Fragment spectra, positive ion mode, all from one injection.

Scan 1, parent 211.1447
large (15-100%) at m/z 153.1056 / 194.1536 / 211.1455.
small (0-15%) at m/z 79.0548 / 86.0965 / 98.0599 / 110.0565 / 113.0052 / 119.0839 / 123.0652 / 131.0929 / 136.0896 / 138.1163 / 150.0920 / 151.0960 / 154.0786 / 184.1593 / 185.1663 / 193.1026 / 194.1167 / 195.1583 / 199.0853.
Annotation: The ion is C11H19N2O2+. A better scan would help confirm this. Much of the strong signal is not assigned to this ion. Elutes at 3.1 min.

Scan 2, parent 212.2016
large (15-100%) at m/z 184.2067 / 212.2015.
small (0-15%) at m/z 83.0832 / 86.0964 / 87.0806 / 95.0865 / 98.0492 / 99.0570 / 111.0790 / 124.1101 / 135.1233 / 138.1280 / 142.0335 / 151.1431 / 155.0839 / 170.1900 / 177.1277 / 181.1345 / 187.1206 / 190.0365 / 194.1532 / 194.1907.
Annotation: Tentative composition C13H26NO+. Elutes at 3.1 min.

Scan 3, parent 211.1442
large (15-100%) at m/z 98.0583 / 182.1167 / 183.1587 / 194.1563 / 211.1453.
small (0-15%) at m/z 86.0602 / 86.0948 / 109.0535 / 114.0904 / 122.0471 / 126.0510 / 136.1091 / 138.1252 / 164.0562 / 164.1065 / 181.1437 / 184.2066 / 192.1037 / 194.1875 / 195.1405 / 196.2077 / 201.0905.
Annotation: C11H19N2O2+; most likely C11H18N2O2 as [M+H]+. No structure assigned. Elutes at 3.1 min.

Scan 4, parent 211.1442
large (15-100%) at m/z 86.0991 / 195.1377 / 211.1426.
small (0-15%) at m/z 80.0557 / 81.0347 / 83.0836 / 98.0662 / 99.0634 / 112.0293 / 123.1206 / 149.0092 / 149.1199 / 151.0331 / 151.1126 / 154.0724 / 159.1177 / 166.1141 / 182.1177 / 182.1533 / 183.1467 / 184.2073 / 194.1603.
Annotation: Fragments with one fitting formula: 81.0347 C5H5O+. Formula: undetermined. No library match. Elutes at 3.2 min.

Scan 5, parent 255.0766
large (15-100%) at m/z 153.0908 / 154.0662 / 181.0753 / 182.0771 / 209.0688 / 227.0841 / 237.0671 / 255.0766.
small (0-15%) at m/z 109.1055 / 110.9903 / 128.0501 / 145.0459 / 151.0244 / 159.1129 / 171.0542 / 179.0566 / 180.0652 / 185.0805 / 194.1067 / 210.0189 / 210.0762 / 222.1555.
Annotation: C14H11N2O3+; most likely C14H10N2O3 as [M+H]+. No structure assigned. Elutes at 3.2 min.

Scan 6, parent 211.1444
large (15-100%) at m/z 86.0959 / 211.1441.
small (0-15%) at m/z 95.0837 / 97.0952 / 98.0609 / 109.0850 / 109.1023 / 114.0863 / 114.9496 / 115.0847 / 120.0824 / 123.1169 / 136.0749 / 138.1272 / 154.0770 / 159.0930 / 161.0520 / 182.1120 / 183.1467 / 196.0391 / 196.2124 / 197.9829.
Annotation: [M+H]+ of C11H18N2O2; a weak lead is Cyclo(proline-leucine), CC(C)CC1NC(=O)C2CCCN2C1=O or something close to it. Elutes at 3.2 min.

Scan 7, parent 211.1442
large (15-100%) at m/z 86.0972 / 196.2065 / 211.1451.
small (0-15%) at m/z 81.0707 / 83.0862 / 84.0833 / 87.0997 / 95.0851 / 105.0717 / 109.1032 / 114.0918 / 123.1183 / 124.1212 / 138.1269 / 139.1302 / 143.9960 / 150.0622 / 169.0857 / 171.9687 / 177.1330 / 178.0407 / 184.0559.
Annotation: C11H19N2O2+; most likely C11H18N2O2 as [M+H]+. No structure assigned. Elutes at 3.2 min.

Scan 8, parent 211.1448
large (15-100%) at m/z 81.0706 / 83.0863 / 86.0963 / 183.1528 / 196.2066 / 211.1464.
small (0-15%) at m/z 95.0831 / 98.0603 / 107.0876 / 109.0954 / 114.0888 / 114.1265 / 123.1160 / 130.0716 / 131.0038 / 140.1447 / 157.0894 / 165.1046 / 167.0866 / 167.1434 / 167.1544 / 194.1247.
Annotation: Tentative composition C11H19N2O2+. Elutes at 3.2 min.

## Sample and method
Source given for the study: Homo sapiens
Instrument: maXis
Preparation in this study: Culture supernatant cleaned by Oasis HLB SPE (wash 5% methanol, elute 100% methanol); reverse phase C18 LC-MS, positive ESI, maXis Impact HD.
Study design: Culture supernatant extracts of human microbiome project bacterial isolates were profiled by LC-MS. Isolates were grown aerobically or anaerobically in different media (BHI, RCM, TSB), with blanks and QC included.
Sample metadata: setting: anaerobic; material: culture supernatant; strain: Prevotella denticola DNF00960; method: C18 reverse phase, positive ESI, maXis Impact HD; extract: SPE, 100% methanol elution; medium: reinforced clostridial medium
Study: HMP cultures full set
Keywords: bacteria, cultures, gut
MassIVE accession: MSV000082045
